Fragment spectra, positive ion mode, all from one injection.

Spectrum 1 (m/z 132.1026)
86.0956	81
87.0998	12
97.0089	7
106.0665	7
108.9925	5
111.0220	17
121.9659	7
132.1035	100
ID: Tentatively Leucine, CC(C)CC(N)C(=O)O or a related isomer (C6H13NO2, [M+H]+). Likely class: Carboxylic acids and derivatives. A better scan would help confirm this. tR 831 s.
Peak assignments: m/z 86.0956 C5H12N+ (loss of CH2O2) | m/z 132.1035 C6H14NO2+ precursor
Ranked candidates for C6H13NO2 [M+H]+: Leucine, CC(C)CC(N)C(=O)O 0.67 | Isoleucine, CCC(C)C(N)C(=O)O 0.04 | other 0.29

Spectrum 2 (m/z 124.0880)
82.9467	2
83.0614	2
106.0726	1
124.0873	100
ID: The ion is C6H10N3+. A better scan would help confirm this. tR 834 s.

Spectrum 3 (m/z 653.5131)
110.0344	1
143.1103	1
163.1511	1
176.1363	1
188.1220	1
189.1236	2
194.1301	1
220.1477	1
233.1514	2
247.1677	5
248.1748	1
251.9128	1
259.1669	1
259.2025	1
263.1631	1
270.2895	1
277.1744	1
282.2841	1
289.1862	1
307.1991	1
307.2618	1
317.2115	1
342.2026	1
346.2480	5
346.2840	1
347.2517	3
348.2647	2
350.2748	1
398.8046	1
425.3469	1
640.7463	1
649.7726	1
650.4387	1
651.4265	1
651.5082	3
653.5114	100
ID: Ion formula probably C40H70NaO5+. Another ion of the same compound would help confirm this. tR 836 s.
Peak assignments: m/z 233.1514 C13H22NaO2+ | m/z 259.1669 C15H24NaO2+ | m/z 259.2025 C16H28NaO+ | m/z 425.3469 C29H45O2+ | m/z 653.5114 C40H70NaO5+ precursor

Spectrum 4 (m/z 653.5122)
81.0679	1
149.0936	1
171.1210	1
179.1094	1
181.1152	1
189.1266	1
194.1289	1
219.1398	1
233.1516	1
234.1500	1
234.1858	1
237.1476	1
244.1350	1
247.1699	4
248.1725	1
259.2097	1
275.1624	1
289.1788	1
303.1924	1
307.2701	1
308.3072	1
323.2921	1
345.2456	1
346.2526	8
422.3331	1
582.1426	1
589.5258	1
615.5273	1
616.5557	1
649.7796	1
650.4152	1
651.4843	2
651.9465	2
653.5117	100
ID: Ion formula probably C40H70NaO5+. Another ion of the same compound would help confirm this. tR 837 s.
Peak assignments: m/z 149.0936 C8H14NaO+ | m/z 179.1094 C11H15O2+ | m/z 219.1398 C14H19O2+ | m/z 233.1516 C13H22NaO2+ | m/z 259.2097 C18H27O+ | m/z 275.1624 C15H24NaO3+ | m/z 303.1924 C17H28NaO3+ | m/z 323.2921 C19H40NaO2+ | m/z 653.5117 C40H70NaO5+ precursor

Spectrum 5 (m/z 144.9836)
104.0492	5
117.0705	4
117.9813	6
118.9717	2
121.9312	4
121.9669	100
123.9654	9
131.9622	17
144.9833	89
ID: Ion formula probably C5H2N2NaS+. A better scan would help confirm this. Some main peaks are unassigned, so the spectrum may be mixed. tR 837 s.

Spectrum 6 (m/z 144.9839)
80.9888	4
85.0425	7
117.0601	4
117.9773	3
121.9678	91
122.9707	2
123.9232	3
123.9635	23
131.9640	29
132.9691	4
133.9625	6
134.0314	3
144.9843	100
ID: Reads as inorganic or metal-containing ion. tR 838 s.

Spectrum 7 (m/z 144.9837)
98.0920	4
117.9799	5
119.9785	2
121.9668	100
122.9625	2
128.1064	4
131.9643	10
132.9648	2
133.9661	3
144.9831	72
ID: Ion formula probably C5H2N2NaS+. A better scan would help confirm this. Some main peaks are unassigned, so the spectrum may be mixed. tR 839 s.

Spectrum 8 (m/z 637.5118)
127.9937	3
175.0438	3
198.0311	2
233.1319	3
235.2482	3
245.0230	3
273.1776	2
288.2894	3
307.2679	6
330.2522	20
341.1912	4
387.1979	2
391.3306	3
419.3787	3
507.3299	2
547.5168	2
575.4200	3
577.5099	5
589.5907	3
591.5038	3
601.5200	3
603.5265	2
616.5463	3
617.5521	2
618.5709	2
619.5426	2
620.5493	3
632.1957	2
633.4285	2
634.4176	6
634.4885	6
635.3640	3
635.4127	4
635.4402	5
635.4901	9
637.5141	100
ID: Neutral losses: H2S to 603.5265, CH2O2 to 591.5038. Formula: undetermined. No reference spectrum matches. tR 849 s.

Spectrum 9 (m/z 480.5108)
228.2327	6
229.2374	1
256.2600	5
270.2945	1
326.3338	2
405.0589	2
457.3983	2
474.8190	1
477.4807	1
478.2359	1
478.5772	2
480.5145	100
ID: Ion formula probably C32H66NO+. A better scan would help confirm this. tR 854 s.

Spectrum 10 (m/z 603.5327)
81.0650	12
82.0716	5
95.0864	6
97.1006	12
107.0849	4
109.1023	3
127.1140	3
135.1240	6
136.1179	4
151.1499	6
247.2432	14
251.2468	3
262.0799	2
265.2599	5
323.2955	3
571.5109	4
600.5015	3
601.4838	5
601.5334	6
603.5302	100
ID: Ion formula probably C39H71O4+. A better scan would help confirm this. tR 854 s.
Peak assignments: m/z 95.0864 C7H11+ | m/z 97.1006 C7H13+ | m/z 107.0849 C8H11+ | m/z 109.1023 C8H13+ | m/z 127.1140 C8H15O+ | m/z 151.1499 C11H19+ | m/z 247.2432 C18H31+ | m/z 323.2955 C21H39O2+ | m/z 571.5109 C38H67O3+ (loss of CH4O)

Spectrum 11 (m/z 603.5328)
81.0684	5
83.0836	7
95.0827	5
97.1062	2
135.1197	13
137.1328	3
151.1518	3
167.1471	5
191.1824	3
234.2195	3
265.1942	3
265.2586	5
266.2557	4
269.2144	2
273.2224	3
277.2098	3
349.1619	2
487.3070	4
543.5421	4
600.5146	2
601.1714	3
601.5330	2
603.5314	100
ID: Ion formula probably C39H71O4+. tR 856 s.

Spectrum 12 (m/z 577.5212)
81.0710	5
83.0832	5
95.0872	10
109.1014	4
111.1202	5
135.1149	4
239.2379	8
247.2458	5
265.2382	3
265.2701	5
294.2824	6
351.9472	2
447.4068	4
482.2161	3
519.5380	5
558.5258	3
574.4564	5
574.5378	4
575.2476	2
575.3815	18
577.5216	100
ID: Ion formula probably C37H69O4+. A better scan would help confirm this. tR 864 s.

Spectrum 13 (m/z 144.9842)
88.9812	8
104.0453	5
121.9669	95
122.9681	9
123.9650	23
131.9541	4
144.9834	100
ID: Ion formula probably C5H2N2NaS+. A better scan would help confirm this. Some main peaks are unassigned, so the spectrum may be mixed. tR 870 s.

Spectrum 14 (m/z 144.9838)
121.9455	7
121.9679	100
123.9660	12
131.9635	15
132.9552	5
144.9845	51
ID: Ion formula probably C5H2N2NaS+. A better scan would help confirm this. Some main peaks are unassigned, so the spectrum may be mixed. tR 871 s.

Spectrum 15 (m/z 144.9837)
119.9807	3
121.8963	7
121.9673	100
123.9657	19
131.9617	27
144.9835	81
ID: Ion formula probably C5H2N2NaS+. A better scan would help confirm this. Some main peaks are unassigned, so the spectrum may be mixed. tR 872 s.

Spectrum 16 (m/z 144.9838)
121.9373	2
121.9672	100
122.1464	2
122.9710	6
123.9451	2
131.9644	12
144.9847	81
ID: Ion formula probably C5H2N2NaS+. A better scan would help confirm this. Some main peaks are unassigned, so the spectrum may be mixed. tR 873 s.

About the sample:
Source: Mus musculus
Instrument: maXis
Study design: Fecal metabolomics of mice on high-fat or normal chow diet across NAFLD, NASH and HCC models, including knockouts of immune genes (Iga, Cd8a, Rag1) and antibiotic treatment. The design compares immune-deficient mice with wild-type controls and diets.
Treatment: high-fat diet
Extract: ethanol-water (9:1)
Health: NASH, HCC, CD8KO
Method: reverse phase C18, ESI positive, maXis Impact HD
Time: 11 months
Material: feces
Strain: C57Bl/6
Genotype: Cd8a knockout
Antibiotics: none
Project: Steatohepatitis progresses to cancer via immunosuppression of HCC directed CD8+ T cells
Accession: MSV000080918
